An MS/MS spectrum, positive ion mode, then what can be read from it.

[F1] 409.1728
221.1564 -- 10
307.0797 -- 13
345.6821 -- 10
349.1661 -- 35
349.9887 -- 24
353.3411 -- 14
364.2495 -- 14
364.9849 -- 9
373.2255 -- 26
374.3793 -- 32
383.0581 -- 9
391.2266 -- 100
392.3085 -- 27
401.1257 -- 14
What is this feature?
Ion formula probably C23H25N2O5+. Some main peaks are unassigned, so the spectrum may be mixed. It comes off at 9.6 min.

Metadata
Sample origin: Mus musculus
Preparation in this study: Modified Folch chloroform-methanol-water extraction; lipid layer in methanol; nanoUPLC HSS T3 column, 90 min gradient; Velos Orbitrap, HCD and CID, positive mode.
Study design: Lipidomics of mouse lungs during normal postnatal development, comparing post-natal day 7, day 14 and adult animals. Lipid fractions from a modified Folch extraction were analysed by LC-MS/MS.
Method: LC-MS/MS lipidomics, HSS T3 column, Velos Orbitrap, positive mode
Strain: C57BL/6J
Material: lung
Project: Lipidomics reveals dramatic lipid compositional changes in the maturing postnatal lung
